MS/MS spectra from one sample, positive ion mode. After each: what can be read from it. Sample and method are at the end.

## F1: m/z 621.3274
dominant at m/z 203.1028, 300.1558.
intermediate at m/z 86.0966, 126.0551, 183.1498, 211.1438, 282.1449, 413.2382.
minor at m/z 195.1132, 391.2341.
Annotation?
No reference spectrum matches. Formula: undetermined. By mass alone: 126.0551 C6H8NO2+, 86.0966 C5H12N+. Often a marker: 86.0966 (leucine or isoleucine immonium); isomers are possible. Retention 2.1 min.

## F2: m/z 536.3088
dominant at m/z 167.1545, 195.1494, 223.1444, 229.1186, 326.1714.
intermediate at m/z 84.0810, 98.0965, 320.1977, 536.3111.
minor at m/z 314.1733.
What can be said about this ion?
Ion formula probably C26H42N5O7+. Confidence 0.50. Retention 2.1 min.
Fragment ions: 84.0810: C5H10N+ | 98.0965: C6H12N+ | 167.1545: C10H19N2+ | 195.1494: C11H19N2O+ | 223.1444: C12H19N2O2+ | 229.1186: C10H17N2O4+ | 320.1977: C17H26N3O3+ | 326.1714: C15H24N3O5+ | 536.3111: precursor

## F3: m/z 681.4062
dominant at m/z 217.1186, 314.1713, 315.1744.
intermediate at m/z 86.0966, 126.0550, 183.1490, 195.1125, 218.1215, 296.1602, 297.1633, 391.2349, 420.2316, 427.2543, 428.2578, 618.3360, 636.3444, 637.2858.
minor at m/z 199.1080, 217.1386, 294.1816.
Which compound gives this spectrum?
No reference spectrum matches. Formula: undetermined. By mass alone: 126.0550 C6H8NO2+, 86.0966 C5H12N+. Often a marker: 86.0966 (leucine or isoleucine immonium); isomers are possible. Retention 2.3 min.

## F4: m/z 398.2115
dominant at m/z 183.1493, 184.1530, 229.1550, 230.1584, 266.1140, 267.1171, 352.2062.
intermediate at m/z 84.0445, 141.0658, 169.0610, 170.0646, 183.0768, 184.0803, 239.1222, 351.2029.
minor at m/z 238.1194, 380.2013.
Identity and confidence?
The ion is C18H29N4O6+. The selected precursor is its M+1 isotope peak. Retention 2.1 min.

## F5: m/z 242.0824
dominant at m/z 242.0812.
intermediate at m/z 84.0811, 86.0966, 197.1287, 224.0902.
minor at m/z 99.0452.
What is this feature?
The ion is C9H17NNaO3S+. Another ion of the same compound would help confirm this. Retention 2.3 min.

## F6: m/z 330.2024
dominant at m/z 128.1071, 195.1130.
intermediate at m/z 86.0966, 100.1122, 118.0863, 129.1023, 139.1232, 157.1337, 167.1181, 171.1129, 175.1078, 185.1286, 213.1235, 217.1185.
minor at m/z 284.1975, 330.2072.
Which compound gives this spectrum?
Likely formula C15H27N3O5 ([M+H]+, ion C15H28N3O5+). Likely class: Carboxylic acids and derivatives. Confidence 0.84. Retention 2.3 min.
Fragment ions: 86.0966: C5H12N+ | 100.1122: C6H14N+ | 118.0863: C5H12NO2+ | 128.1071: C7H14NO+ | 129.1023: C6H13N2O+ | 139.1232: C8H15N2+ | 157.1337: C8H17N2O+ | 167.1181: C9H15N2O+ | 171.1129: C8H15N2O2+ | 175.1078: C7H15N2O3+ | 185.1286: C9H17N2O2+ | 195.1130: C10H15N2O2+ | 213.1235: C10H17N2O3+ | 217.1185: C9H17N2O4+ | 284.1975: C14H26N3O3+

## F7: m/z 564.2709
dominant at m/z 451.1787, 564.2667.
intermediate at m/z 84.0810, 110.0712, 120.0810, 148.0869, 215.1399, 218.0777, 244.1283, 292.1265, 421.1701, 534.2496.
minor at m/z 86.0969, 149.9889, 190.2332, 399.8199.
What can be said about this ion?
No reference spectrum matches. Formula: undetermined. By mass alone: 148.0869 C8H10N3+, 120.0810 C8H10N+, 110.0712 C5H8N3+, 86.0969 C5H12N+, 84.0810 C5H10N+. Often a marker: 120.0810 (phenylalanine immonium); isomers are possible. Retention 2.0 min.

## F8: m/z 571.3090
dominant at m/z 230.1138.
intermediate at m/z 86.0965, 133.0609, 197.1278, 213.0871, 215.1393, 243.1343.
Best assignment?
Tentatively CCC(C)C(NC(=O)C(N)CCC(=O)O)C(=O)NC(C(=O)N1CCCC1C(=O)NC(CC(N)=O)C(=O)O)C(C)C or a related isomer (C25H42N6O9, [M+H]+). Likely class: Polypeptides. Confidence 0.53. Retention 2.1 min.
Fragment ions: 86.0965: C5H12N+ | 133.0609: C4H9N2O3+ | 197.1278: C10H17N2O2+ | 213.0871: C9H13N2O4+ | 215.1393: C10H19N2O3+ | 230.1138: C9H16N3O4+ | 243.1343: C11H19N2O4+
Possible structures for C25H42N6O9 [M+H]+ (probability): 0.28 CCC(C)C(NC(=O)C(N)CCC(=O)O)C(=O)NC(C(=O)N1CCCC1C(=O)NC(CC(N)=O)C(=O)O)C(C)C | 0.72 none of these

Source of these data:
Species: Bacillus subtilis
Instrument: Q Exactive
Study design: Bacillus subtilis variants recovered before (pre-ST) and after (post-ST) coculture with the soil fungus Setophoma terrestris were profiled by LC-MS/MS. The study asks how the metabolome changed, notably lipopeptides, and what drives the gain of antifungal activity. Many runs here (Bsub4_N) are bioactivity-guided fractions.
Project: Bacillus-Fungus interaction IV
MassIVE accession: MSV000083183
